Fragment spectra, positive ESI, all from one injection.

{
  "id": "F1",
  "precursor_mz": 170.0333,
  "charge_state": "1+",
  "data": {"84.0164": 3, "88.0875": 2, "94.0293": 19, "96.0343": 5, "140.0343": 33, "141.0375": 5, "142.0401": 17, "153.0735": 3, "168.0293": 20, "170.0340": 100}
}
Low-mass fragments fit 140.0343 C6H6NO3+, 94.0293 C5H4NO+. Formula: undetermined. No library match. tR 12.4 min.

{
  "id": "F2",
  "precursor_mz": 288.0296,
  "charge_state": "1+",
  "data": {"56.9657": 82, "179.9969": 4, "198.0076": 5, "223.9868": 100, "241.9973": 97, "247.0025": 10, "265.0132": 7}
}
Probably not a sample metabolite as such: calcium adduct ion, CaC11H10N3O4+. Confidence 0.63. tR 12.6 min.

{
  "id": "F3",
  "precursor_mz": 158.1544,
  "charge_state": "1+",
  "data": {"57.0709": [2, "C4H9+ loss of C5H11NO"], "58.0660": [22, "C3H8N+ loss of C6H12O"], "80.0648": 1, "80.1059": 1, "81.0706": [1, "C6H9+ loss of C3H11NO"], "85.0655": [4, "C5H9O+ loss of C4H11N"], "102.0921": [2, "C5H12NO+ loss of C4H8"], "117.0449": 1, "123.1172": [2, "C9H15+ loss of H2O + NH3"], "158.1540": [100, "C9H20NO+ (precursor)"]}
}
[M+H]+ of C9H19NO, probably 2,2,6,6-Tetramethyl-4-piperidinol, CC1(C)CC(O)CC(C)(C)N1. Confidence 0.75. tR 12.6 min.
Chance of each structure for C9H19NO [M+H]+: 2,2,6,6-Tetramethyl-4-piperidinol, CC1(C)CC(O)CC(C)(C)N1 (0.75); something else (0.25)

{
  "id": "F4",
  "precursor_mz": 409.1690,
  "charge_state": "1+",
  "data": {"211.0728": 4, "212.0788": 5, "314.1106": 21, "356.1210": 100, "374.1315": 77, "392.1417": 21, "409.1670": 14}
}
Best ion formula, uncertain: C20H26NO8+. The selected precursor is its M+1 isotope peak. tR 12.9 min.

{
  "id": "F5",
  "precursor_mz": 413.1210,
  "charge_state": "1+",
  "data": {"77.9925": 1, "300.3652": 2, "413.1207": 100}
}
Best ion formula, uncertain: C20H22NaO8+. Another ion of the same compound would help confirm this. tR 13.0 min.

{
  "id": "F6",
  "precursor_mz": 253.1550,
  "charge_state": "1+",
  "data": {"84.0814": [92, "C5H10N+ loss of C8H11NO3"], "106.0655": [15, "C7H8N+ loss of C6H13NO3"], "124.0759": [53, "C7H10NO+ loss of C6H11NO2"], "130.0863": [49, "C6H12NO2+ loss of C7H9NO"], "253.1545": [100, "C13H21N2O3+ (precursor)"]}
}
Best ion formula, uncertain: C13H21N2O3+. Class: Carboxylic acids and derivatives. Confidence 0.73. tR 16.2 min.
Chance of each structure for C13H20N2O3 [M+H]+: NC(CCCC[n+]1cccc(CCO)c1)C(=O)[O-] (in silico) (0.07); Cc1cc(=O)cc(C)n1CCCCC(N)C(=O)O (in silico) (0.03); something else (0.90)

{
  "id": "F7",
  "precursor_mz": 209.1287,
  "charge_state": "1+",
  "data": {"80.0501": [29, "C5H6N+ loss of C6H11NO2"], "84.0815": [100, "C5H10N+ loss of C6H7NO2"], "130.0865": [80, "C6H12NO2+ loss of C5H5N"], "209.1287": [58, "C11H17N2O2+ (precursor)"]}
}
Tentatively 2-amino-6-pyridin-1-ium-1-ylhexanoic acid, NC(CCCC[n+]1ccccc1)C(=O)O (C11H17N2O2, [M]+). Confidence 0.53. tR 17.1 min.
Chance of each structure for C11H17N2O2 [M]+: 2-amino-6-pyridin-1-ium-1-ylhexanoic acid, NC(CCCC[n+]1ccccc1)C(=O)O (0.53); something else (0.47)

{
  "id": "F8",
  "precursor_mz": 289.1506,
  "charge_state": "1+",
  "data": {"60.0565": 5, "70.0660": [31, "C4H8N+"], "114.0669": [6, "C4H8N3O+ loss of C7H13NO4"], "116.0712": [5, "C5H10NO2+ loss of C6H11N3O3"], "166.0979": [2, "C8H12N3O+ loss of C3H9NO4"], "174.0876": [8, "C6H12N3O3+ loss of C5H9NO2"], "175.1188": [5, "C6H15N4O2+ loss of C5H6O3"], "229.1295": [9, "C9H17N4O3+ loss of C2H4O2"], "241.1310": [2, "C10H17N4O3+ loss of CH4O2"], "289.1507": [100, "C11H21N4O5+ (precursor)"]}
}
Best ion formula, uncertain: C11H21N4O5+. Confidence 0.60. tR 17.2 min.
Chance of each structure for C11H20N4O5 [M+H]+: NC(CCCN=C1NC(=O)C(CC(O)CO)N1)C(=O)O (0.45); CC1(C(O)CO)NC(=NCCCC(N)C(=O)O)NC1=O (0.04); something else (0.51)

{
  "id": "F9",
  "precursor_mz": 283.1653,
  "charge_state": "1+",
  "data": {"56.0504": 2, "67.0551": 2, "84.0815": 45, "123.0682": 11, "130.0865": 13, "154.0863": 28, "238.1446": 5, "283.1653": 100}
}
Losses from the precursor: CH3NO to 238.1446. Tentative formulas, best first: C14H23N2O4+ (score 0.88, explains 81%). The first would be C14H22N2O4 as [M+H]+. Under C14H23N2O4+: fragment formulas: 238.1446 C13H20NO3+, 154.0863 C8H12NO2+, 130.0865 C6H12NO2+, 84.0815 C5H10N+, 67.0551 C5H7+, 56.0504 C3H6N+. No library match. tR 17.2 min.

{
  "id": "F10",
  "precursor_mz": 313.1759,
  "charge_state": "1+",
  "data": {"56.0504": [2, "C3H6N+"], "67.0550": [1, "C5H7+"], "84.0815": [33, "C5H10N+"], "123.0682": [8, "C7H9NO+•"], "130.0865": [8, "C6H12NO2+ loss of C9H13NO3"], "184.0969": [19, "C9H14NO3+ loss of C6H11NO2"], "218.1520": 1, "268.1549": [6, "C14H22NO4+ loss of CH3NO"], "313.1758": [100, "C15H25N2O5+ (precursor)"]}
}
Best ion formula, uncertain: C15H25N2O5+. Confidence 0.51. tR 17.5 min.

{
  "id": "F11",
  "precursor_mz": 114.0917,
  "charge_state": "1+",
  "data": {"68.0503": [2, "C4H6N+ loss of C2H6O"], "69.0707": [5, "C5H9+ loss of CH3NO"], "77.9417": 2, "79.0550": [7, "C6H7+ loss of H2O + NH3"], "81.1028": 1, "81.1149": 1, "88.9150": 1, "96.0810": [8, "C6H10N+ loss of H2O"], "97.0651": [2, "C6H9O+ loss of NH3"], "114.0917": [100, "C6H12NO+ (precursor)"]}
}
C6H12NO+; most likely C6H11NO as [M+H]+. No structure assigned. Confidence 0.85. tR 18.1 min.
Chance of each structure for C6H11NO [M+H]+: Caprolactam, OC1=NCCCCC1 (0.34); something else (0.66)

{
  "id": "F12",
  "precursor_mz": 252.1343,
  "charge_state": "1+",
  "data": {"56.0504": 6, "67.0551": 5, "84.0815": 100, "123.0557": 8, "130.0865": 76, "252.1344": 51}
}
Tentative formulas, best first: C12H18N3O3+ (score 0.88, explains 65%). The first would be C12H17N3O3 as [M+H]+. Under C12H18N3O3+: peaks explained: 130.0865 C6H12NO2+, 123.0557 C6H7N2O+, 84.0815 C5H10N+, 67.0551 C5H7+, 56.0504 C3H6N+. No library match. tR 18.2 min.

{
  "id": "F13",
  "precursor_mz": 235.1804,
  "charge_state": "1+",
  "data": {"58.0660": [6, "C3H8N+ loss of C11H15NO"], "86.0971": [100, "C5H12N+ loss of C9H11NO"], "235.1806": [45, "C14H23N2O+ (precursor)"]}
}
C14H23N2O+; most likely C14H22N2O as [M+H]+. No structure assigned. Confidence 0.99. tR 19.3 min.

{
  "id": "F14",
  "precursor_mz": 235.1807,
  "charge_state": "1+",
  "data": {"58.0660": [6, "C3H8N+ loss of C11H15NO"], "86.0971": [100, "C5H12N+ loss of C9H11NO"], "235.1807": [46, "C14H23N2O+ (precursor)"]}
}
C14H23N2O+; most likely C14H22N2O as [M+H]+. No structure assigned. Confidence 0.99. tR 20.6 min.

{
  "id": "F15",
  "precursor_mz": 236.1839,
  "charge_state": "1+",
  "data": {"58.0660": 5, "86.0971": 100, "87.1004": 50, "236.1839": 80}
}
C14H23N2O+; most likely C14H22N2O as [M+H]+. No structure assigned. The selected precursor is its M+1 isotope peak. Confidence 0.92. tR 21.1 min.

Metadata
Organism: Homo sapiens
Acquired on: Thermo Q Exactive HF hybrid Orbitrap
Material: feces
Clinical group: not peanut allergic (tolerant)
This injection: chromatography: HILIC; SeQuant ZIC-pHILIC (150 x 2.1 mm,5um); allergic infant: Tolerant 8 yrs
Title: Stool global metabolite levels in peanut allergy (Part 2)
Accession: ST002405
